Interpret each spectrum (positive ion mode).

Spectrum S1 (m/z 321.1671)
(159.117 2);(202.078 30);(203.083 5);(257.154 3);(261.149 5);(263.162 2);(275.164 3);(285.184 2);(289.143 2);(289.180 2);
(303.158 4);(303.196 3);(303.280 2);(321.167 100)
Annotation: The ion is C16H26NaO5+. This ion alone may not settle the call. Elutes at 487 s.

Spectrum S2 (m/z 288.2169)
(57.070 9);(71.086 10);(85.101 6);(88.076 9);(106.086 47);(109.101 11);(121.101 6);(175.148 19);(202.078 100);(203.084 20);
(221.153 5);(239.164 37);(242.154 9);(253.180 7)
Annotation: Best ion formula, uncertain: C15H30NO4+. Estimated probability 0.81. Elutes at 489 s.
Peak assignments: 253.180: C15H25O3+ (H2O + NH3 lost); 239.164: C14H23O3+ (CH7NO lost); 221.153: C14H21O2+ (CH9NO2 lost); 175.148: C13H19+; 109.101: C8H13+; 106.086: C4H12NO2+; 88.076: C4H10NO+; 85.101: C6H13+; 71.086: C5H11+; 57.070: C4H9+

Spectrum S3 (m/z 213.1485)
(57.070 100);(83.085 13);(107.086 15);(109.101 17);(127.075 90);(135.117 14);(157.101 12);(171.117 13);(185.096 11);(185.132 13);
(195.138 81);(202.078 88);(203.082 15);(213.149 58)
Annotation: Ion C12H21O3+, likely [M+H]+ of C12H20O3; structure open. Estimated probability 0.86. Elutes at 493 s.
Peak assignments: 213.149: precursor; 195.138: C12H19O2+ (H2O lost); 135.117: C10H15+ (C2H6O3 lost); 127.075: C7H11O2+ (C5H10O lost); 109.101: C8H13+; 107.086: C8H11+; 83.085: C6H11+; 57.070: C4H9+

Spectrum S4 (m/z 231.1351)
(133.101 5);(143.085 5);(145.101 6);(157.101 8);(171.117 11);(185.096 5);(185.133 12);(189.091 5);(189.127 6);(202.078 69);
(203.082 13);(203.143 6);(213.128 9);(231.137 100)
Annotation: The ion is C13H20NaO2+. This ion alone may not settle the call. Elutes at 493 s.

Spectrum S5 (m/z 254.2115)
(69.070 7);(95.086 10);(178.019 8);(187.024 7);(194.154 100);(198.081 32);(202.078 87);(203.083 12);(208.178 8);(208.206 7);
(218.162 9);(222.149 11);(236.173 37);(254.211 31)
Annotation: The ion is C15H28NO2+. Elutes at 495 s.

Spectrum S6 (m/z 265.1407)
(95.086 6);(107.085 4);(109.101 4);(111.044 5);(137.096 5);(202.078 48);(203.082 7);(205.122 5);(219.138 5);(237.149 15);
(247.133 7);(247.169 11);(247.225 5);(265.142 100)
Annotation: Fragments with one fitting formula: 137.096 C9H13O+, 111.044 C6H7O2+, 109.101 C8H13+, 107.085 C8H11+, 95.086 C7H11+. Formula: undetermined. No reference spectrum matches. Elutes at 497 s.

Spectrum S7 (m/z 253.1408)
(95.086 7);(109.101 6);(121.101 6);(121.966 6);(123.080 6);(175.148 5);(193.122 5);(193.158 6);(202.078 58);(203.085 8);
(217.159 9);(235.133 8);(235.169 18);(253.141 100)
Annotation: The ion is C12H22NaO4+. This ion alone may not settle the call. Elutes at 498 s.

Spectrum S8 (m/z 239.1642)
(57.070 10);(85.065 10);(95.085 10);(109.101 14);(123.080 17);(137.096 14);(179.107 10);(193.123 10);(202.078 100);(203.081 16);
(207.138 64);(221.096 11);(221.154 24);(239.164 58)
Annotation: The ion is C14H23O3+. Estimated probability 1.00. Elutes at 498 s.
Peak assignments: 239.164: precursor; 221.154: C14H21O2+ (H2O lost); 207.138: C13H19O2+ (CH4O lost); 193.123: C12H17O2+ (C2H6O lost); 179.107: C11H15O2+ (C3H8O lost); 137.096: C9H13O+; 109.101: C8H13+; 95.085: C7H11+; 85.065: C5H9O+; 57.070: C4H9+

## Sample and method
Listed for the study as a whole: Synechococcus, environmental samples
Acquired on: Orbitrap Exploris 480
Material: DOM extract with high algal extract (45 ug)
Method: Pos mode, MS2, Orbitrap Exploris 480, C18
Dataset: DOM Interlab Ring Trial LCMS - Lab 26
Keywords: LCMS, DOM, Algal, Interlab
Accession: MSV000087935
